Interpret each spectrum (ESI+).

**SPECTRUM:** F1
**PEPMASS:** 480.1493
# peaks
[229.0749, 30]
[251.0676, 490]
[252.0697, 55]
[257.0674, 42]
[260.0531, 28]
[269.0801, 69] = C16H13O4+
[270.0814, 27]
[273.0614, 21]
[274.0689, 46]
[275.0857, 23]
[285.0612, 77]
[302.0673, 38]
[303.0740, 158] = C15H13NO6+•
[304.0870, 27]
[318.0967, 1000] = C16H16NO6+
[319.0978, 108]
[320.0992, 40]
[435.1910, 20]
[480.1507, 466] = C22H26NO11+ (precursor)
-> Ion C22H26NO11+, likely [M+H]+ of C22H25NO11; structure open. Class: Quinolines and derivatives. Observed at 3.6 min.

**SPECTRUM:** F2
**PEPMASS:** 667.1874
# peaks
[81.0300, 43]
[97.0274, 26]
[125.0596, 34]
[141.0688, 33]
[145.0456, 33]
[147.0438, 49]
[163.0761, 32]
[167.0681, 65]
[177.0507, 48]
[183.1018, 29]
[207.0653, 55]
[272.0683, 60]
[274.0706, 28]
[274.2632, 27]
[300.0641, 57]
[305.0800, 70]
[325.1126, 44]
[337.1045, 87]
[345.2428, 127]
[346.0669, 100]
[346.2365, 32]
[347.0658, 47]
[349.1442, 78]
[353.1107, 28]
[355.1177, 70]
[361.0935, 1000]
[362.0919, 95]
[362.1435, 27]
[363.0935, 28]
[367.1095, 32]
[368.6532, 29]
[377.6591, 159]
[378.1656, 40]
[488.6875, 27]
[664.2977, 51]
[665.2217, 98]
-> Ion C30H35O17+, likely [M+H]+ of C30H34O17; structure open. Observed at 3.6 min.

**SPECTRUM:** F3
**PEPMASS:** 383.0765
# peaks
[95.0478, 44]
[105.0334, 1000] = C7H5O+
[106.0399, 40]
[120.0772, 44]
[127.0414, 32]
[131.0468, 27]
[139.9987, 26]
[148.0242, 32]
[155.0329, 26]
[158.0740, 31]
[165.9853, 34]
[167.0714, 160]
[177.0606, 27]
[203.0797, 33]
[211.0756, 40] = C14H11O2+
[215.0308, 50]
[229.0861, 49]
[257.0820, 39]
[257.1680, 35]
[258.0845, 40]
[270.1247, 35]
[271.0973, 32]
[271.1629, 27]
[278.1193, 29]
[287.1248, 27]
[287.7354, 30]
[307.1377, 27]
[313.0733, 26]
[313.1436, 176]
[314.0404, 27]
[314.1525, 58]
[337.1123, 29]
[339.1247, 27]
[362.1573, 28]
[381.2508, 48]
[383.0771, 132] = C20H15O8+ (precursor)
-> Ion formula probably C20H15O8+. This scan alone may not settle the call. Observed at 3.6 min.
Possible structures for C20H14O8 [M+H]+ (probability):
  (3,8-diacetyloxy-2-oxochromen-4-yl) benzoate, CC(=O)Oc1c(OC(=O)c2ccccc2)c2cccc(OC(C)=O)c2oc1=O: 0.12
  (4,8-diacetyloxy-2-oxochromen-3-yl) benzoate, CC(=O)Oc1c(OC(=O)c2ccccc2)c(=O)oc2c(OC(C)=O)cccc12: 0.11
  (4,5-diacetyloxy-2-oxochromen-3-yl) benzoate, CC(=O)Oc1cccc2oc(=O)c(OC(=O)c3ccccc3)c(OC(C)=O)c12: 0.08
  (3,7-diacetyloxy-2-oxochromen-4-yl) benzoate, CC(=O)Oc1ccc2c(OC(=O)c3ccccc3)c(OC(C)=O)c(=O)oc2c1: 0.06
  (3,5-diacetyloxy-2-oxochromen-4-yl) benzoate, CC(=O)Oc1c(OC(=O)c2ccccc2)c2c(OC(C)=O)cccc2oc1=O: 0.06
  other: 0.57

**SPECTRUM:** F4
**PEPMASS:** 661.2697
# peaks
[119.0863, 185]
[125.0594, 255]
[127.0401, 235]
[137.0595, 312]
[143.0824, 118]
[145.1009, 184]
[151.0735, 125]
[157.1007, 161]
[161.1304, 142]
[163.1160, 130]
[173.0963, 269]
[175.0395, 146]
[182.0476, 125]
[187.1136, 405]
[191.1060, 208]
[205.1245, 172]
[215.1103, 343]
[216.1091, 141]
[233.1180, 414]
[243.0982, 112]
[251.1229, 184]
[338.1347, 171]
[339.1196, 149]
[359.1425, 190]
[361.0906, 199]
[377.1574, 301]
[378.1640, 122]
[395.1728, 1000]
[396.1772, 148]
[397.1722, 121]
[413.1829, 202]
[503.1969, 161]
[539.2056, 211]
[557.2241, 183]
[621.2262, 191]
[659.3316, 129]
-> The ion is C30H45O16+. This scan alone may not settle the call. Observed at 3.6 min.

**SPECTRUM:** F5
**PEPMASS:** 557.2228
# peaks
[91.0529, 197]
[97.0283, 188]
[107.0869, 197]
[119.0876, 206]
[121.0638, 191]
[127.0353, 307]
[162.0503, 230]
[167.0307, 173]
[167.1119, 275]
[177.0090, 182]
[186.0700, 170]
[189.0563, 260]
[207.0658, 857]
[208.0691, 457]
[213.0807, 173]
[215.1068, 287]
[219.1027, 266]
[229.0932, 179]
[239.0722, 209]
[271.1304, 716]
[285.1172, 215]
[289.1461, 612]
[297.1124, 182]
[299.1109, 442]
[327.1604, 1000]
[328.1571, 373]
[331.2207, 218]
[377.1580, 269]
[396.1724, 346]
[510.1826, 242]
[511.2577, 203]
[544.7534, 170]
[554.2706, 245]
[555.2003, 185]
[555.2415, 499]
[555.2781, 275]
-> Neutral losses: C6H12O6 to 377.1580. Low-mass fragments fit 97.0283 C5H5O2+. No confident formula. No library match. Observed at 3.6 min.

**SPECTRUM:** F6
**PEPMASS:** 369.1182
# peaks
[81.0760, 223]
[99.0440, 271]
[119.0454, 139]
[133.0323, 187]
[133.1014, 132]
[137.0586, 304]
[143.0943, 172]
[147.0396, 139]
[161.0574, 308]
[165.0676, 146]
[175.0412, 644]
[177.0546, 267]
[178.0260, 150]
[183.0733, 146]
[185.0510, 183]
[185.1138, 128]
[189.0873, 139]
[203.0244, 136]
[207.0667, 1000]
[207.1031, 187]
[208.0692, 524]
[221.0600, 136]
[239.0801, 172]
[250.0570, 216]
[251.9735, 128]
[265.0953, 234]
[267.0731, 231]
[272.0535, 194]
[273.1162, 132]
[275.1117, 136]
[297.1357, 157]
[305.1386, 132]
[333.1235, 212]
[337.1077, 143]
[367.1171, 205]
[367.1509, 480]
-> The ion is C17H21O9+. This scan alone may not settle the call. Observed at 3.6 min.

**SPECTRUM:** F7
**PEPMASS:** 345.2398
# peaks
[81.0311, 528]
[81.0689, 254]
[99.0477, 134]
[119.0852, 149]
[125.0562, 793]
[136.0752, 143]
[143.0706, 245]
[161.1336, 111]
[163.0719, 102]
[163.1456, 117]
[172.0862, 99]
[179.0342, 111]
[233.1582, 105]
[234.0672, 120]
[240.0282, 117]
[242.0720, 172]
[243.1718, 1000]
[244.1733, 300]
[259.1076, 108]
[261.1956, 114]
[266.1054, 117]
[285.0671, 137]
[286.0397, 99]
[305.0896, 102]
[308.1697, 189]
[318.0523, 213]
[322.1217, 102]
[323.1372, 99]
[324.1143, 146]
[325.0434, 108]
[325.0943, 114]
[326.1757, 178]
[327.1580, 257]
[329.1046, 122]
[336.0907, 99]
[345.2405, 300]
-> Ion formula probably C20H34NaO3+. Observed at 3.7 min.

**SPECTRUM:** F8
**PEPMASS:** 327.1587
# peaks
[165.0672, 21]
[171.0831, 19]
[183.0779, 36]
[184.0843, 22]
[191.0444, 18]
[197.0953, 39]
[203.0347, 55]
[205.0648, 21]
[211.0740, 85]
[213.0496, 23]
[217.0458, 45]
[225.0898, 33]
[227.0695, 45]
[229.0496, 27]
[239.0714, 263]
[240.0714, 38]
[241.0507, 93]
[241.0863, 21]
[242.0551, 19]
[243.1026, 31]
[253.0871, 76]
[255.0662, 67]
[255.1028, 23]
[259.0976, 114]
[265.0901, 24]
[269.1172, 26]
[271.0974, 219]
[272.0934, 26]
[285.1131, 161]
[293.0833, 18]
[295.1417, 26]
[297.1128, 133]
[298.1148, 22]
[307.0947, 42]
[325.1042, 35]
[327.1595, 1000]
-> The ion is C20H23O4+. This scan alone may not settle the call. Observed at 3.7 min.

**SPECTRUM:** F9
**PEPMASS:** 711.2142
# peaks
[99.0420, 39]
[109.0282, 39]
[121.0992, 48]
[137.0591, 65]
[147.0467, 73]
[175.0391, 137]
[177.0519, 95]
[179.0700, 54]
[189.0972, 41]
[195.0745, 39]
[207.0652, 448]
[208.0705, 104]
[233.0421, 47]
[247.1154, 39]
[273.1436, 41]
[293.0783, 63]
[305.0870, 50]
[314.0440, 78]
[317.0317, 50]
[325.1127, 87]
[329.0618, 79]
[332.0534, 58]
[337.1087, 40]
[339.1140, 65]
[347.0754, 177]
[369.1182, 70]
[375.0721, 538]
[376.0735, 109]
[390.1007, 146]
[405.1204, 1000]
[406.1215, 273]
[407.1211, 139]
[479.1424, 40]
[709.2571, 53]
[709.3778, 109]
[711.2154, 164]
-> Ion formula probably C32H39O18+. This scan alone may not settle the call. Observed at 3.7 min.

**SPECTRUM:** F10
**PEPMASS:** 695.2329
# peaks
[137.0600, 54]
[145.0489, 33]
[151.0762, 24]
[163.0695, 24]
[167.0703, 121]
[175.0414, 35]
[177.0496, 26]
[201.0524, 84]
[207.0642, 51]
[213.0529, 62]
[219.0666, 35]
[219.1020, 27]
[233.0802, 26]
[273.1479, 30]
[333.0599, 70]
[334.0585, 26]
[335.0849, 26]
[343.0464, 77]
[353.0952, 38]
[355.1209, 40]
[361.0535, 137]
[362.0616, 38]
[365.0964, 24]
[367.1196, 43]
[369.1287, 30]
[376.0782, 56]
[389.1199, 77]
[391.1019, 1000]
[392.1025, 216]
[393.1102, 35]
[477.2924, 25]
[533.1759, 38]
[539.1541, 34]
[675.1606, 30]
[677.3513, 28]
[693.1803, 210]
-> Low-mass fragments fit 167.0703 C9H11O3+, 137.0600 C8H9O2+. No confident formula. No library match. Observed at 3.7 min.

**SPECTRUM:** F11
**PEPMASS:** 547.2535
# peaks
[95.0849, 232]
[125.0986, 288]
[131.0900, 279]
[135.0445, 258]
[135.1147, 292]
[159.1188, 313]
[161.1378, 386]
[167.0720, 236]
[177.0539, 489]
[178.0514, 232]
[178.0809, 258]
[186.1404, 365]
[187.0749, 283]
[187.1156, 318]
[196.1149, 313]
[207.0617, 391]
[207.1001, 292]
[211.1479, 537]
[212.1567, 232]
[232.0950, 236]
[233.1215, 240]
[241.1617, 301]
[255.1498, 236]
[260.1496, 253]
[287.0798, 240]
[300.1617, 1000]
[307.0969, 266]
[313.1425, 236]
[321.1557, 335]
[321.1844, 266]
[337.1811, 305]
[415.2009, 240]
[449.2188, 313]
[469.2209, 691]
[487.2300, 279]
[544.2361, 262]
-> The ion is C29H39O10+. This scan alone may not settle the call. Observed at 3.7 min.

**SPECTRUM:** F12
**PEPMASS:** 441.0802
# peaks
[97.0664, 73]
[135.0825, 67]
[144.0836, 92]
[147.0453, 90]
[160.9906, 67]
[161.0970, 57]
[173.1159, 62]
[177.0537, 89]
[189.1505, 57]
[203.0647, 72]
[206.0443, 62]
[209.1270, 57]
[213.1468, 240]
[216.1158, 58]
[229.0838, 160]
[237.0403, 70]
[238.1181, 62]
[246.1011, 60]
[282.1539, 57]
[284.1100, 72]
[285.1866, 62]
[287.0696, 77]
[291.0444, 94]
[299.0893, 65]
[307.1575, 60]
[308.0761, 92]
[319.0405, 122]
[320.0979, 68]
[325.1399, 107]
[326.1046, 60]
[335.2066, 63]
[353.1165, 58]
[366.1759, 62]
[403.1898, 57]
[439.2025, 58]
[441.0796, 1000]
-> Ion formula probably C20H18NaO10+. This scan alone may not settle the call. Observed at 3.8 min.

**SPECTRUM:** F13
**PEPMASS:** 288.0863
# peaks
[89.0551, 26]
[119.0853, 26]
[123.0788, 32]
[129.0559, 33]
[135.0796, 26]
[138.0745, 25]
[143.0938, 30]
[155.0873, 25]
[159.0491, 47]
[168.0833, 23]
[171.0833, 25]
[175.0392, 31]
[176.0791, 24]
[185.0938, 27]
[186.0858, 26]
[187.1042, 26]
[202.0495, 60] = C11H8NO3+
[213.8975, 26]
[225.0665, 26]
[229.0879, 273]
[230.0420, 215]
[230.0821, 47]
[232.0514, 30]
[236.0526, 25]
[243.1450, 31]
[251.0722, 52]
[252.2345, 26]
[258.0391, 245] = C13H8NO5+
[258.0931, 33]
[259.0395, 34]
[262.0347, 25]
[266.0726, 127]
[273.0630, 798] = C14H11NO5+•
[274.0607, 73]
[275.0720, 172]
[288.0867, 1000] = C15H14NO5+ (precursor)
-> Ion formula probably C15H14NO5+. Observed at 3.8 min.
Possible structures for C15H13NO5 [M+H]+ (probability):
  Citrusinine II, COc1c(O)cc(O)c2c(=O)c3cccc(O)c3n(C)c12: 0.18
  Grandisine III, COc1c(O)ccc2c(=O)c3c(O)cc(O)cc3n(C)c12: 0.09
  other: 0.73

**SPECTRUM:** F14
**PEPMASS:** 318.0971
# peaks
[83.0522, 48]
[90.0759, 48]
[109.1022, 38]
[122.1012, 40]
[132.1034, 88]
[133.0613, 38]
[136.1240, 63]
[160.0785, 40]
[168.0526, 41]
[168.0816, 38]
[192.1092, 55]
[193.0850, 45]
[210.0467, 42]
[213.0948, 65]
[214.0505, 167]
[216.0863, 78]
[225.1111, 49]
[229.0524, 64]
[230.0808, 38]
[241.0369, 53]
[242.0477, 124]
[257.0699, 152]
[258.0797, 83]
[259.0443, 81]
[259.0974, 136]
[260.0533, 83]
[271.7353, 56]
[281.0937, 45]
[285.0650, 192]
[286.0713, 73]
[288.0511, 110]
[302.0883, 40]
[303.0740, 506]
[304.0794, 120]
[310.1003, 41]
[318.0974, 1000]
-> The ion is C16H16NO6+. Possibly formed in the source. Observed at 3.9 min.

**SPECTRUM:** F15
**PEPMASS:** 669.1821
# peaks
[119.0455, 129]
[128.0391, 112]
[137.0571, 206]
[147.0456, 138]
[167.0662, 115]
[175.0396, 303] = C10H7O3+
[177.0550, 517] = C10H9O3+
[179.0758, 143]
[201.0535, 272] = C12H9O3+
[205.0665, 138]
[205.1140, 135]
[207.0651, 896] = C11H11O4+
[221.0866, 147]
[277.0824, 137]
[301.0681, 194]
[305.0795, 310] = C19H13O4+
[319.1006, 137] = C13H19O9+
[325.1071, 328] = C19H17O5+
[326.1325, 160]
[328.0570, 181] = C17H12O7+•
[328.1691, 145]
[337.1067, 560] = C20H17O5+
[338.1083, 181]
[343.0809, 524] = C18H15O7+
[344.0875, 133] = C18H16O7+•
[345.2384, 649]
[346.2417, 147]
[349.1417, 402] = C22H21O4+
[350.1437, 120]
[355.1205, 361]
[356.1190, 130] = C27H16O+•
[361.0925, 1000] = C18H17O8+
[544.1735, 112] = C31H28O9+•
[667.2501, 379]
[667.3614, 152]
[669.1801, 672] = C33H33O15+ (precursor)
-> Ion formula probably C33H33O15+. This scan alone may not settle the call. Observed at 3.9 min.

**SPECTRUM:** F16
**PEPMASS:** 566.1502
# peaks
[95.0496, 79] = C6H7O+
[109.0261, 61]
[127.0367, 96]
[177.0487, 92]
[179.0688, 90]
[181.0511, 103] = C12H7NO+•
[191.0691, 113] = C11H11O3+
[193.0839, 65]
[207.0177, 65]
[207.0701, 93]
[219.1357, 104]
[229.0791, 93]
[239.0964, 65]
[250.0313, 66]
[257.0684, 138] = C14H11NO4+•
[283.2737, 96]
[285.0644, 219]
[286.0652, 70]
[289.0545, 68] = C11H13O9+
[302.0891, 134]
[303.0812, 79]
[303.1227, 99] = C17H19O5+
[313.1334, 71]
[318.0947, 1000] = C13H18O9+•
[319.0990, 66]
[319.1514, 61]
[320.1028, 101] = C20H16O4+•
[357.1328, 83] = C20H21O6+
[384.1772, 68]
[430.1227, 60]
[448.1357, 65]
[450.6841, 61]
[519.2286, 68]
[547.1855, 64]
[563.2424, 94]
[566.1527, 605] = C25H28NO14+ (precursor)
-> Ion formula probably C25H28NO14+. This scan alone may not settle the call. Observed at 3.9 min.

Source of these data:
Source: Citrus sinensis
Instrument: maXis 4G
Preparation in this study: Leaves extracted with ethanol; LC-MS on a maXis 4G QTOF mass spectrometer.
Method: maXis 4G LC-MS
Extract: ethanol
Material: leaf
Project: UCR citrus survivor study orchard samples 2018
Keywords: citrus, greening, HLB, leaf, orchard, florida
